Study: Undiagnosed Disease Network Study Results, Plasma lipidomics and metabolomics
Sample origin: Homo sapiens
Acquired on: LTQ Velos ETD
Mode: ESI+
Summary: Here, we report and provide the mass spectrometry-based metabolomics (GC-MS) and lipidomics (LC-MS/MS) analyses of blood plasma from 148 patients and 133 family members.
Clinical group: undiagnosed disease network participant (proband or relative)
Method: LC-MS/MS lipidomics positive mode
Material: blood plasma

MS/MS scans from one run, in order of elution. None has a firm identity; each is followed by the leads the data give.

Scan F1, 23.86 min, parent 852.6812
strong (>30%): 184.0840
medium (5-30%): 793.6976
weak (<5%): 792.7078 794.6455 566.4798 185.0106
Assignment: Best ion formula, uncertain: C50H95NO7P+. A better scan would help confirm this. Much of the strong signal is not assigned to this ion.

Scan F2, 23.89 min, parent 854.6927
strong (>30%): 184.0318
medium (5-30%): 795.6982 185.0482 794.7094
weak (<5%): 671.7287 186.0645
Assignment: Best ion formula, uncertain: C50H97NO7P+. A better scan would help confirm this.

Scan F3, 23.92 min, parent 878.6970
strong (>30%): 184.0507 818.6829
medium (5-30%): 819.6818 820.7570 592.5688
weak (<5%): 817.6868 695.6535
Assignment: Probably PC O-44:5, C52H96NO7P, as [M+H]+. A better scan would help confirm this.
Fragment ions: m/z 819.6818 C50H94NO5P+• | m/z 184.0507 C12H8O2+•

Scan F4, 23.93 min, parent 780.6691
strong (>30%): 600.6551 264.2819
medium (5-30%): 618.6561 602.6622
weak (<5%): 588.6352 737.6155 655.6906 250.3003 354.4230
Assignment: A weak lead: HexCer 41:1;O2, C47H91NO8, [M+H-H2O]+. A better scan would help confirm this.

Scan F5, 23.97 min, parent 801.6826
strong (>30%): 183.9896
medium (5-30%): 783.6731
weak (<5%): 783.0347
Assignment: Best ion formula, uncertain: C46H94N2O6P+. A better scan would help confirm this.

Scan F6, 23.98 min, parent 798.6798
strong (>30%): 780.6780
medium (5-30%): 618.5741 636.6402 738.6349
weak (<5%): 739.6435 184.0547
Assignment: Best ion formula, uncertain: C47H92NO8+.

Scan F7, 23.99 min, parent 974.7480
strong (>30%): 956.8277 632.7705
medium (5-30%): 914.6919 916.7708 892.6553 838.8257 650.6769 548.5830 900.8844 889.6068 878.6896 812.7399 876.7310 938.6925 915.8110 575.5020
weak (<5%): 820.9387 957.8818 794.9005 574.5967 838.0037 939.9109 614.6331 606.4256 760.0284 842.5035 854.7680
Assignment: Best ion formula, uncertain: C54H104NO13+. A better scan would help confirm this.

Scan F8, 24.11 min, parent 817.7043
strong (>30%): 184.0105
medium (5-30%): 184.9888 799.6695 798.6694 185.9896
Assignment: Best ion formula, uncertain: C47H96N2O6P+. What was isolated is the M+2 isotope of that ion.

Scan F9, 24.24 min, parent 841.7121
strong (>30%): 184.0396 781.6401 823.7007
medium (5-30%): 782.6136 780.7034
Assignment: Probably SM 44:2;O2, C49H97N2O6P, as [M+H]+. A better scan would help confirm this.
Fragment ions: m/z 823.7007 C49H96N2O5P+ (loss of H2O) | m/z 184.0396 C11H6NO2+

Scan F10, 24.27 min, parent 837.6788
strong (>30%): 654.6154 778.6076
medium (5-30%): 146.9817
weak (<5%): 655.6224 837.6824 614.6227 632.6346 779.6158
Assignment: Probably SM 42:1;O2, C47H95N2O6P, as [M+Na]+.
Fragment ions: m/z 837.6824 precursor | m/z 778.6076 C44H86NNaO6P+ (loss of C3H9N) | m/z 146.9817 C2H5NaO4P+

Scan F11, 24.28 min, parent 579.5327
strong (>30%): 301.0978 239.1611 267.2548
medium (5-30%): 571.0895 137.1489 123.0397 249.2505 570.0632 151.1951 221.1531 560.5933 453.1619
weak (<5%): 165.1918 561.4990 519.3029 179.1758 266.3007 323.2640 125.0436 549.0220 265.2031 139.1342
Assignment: Composition C37H71O4+; not identified further. A better scan would help confirm this.

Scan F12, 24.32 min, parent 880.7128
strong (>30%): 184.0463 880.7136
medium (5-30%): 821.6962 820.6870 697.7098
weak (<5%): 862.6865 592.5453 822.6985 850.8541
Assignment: Best ion formula, uncertain: C52H99NO7P+. A better scan would help confirm this.

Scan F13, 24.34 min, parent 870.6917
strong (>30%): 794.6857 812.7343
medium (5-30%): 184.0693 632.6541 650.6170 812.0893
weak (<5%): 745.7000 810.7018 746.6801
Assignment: Best ion formula, uncertain: C50H97NO8P+.

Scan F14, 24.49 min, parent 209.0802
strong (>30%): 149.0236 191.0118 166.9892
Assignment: Probably not a sample metabolite as such: calcium adduct ion, CaC5H17N2O4+. A better scan would help confirm this.

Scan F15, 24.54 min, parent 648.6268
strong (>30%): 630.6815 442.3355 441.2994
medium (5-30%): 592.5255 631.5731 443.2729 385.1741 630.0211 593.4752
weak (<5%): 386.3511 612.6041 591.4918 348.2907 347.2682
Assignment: Composition C42H82NO3+; not identified further. A better scan would help confirm this.

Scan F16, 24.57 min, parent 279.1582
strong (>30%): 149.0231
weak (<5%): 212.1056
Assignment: Ion C16H23O4+, likely [M+H]+ of C16H22O4; structure open. Likely class: Benzene and substituted derivatives.
Fragment ions: m/z 149.0231 C8H5O3+
Possible structures for C16H22O4 [M+H]+ (probability): Dibutyl phthalate, CCCCOC(=O)c1ccccc1C(=O)OCCCC (27%) | Diisobutyl phthalate, CC(C)COC(=O)c1ccccc1C(=O)OCC(C)C (8%) | Octyl hydrogen phthalate, CCCCCCCCOC(=O)c1ccccc1C(=O)O (6%) | not listed (59%)

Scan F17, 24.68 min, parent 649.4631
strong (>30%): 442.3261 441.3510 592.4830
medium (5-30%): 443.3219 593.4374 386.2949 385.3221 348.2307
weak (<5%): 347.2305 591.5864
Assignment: Best ion formula, uncertain: C42H64O3P+. What was isolated is the M+2 isotope of that ion.

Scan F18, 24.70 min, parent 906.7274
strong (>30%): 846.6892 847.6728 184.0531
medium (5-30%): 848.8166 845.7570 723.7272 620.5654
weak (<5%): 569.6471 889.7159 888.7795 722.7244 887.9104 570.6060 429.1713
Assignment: Best ion formula, uncertain: C54H101NO7P+. A better scan would help confirm this.

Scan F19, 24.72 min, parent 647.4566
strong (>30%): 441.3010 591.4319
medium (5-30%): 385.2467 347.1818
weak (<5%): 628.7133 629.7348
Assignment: Composition C42H64O3P+; not identified further. A better scan would help confirm this.
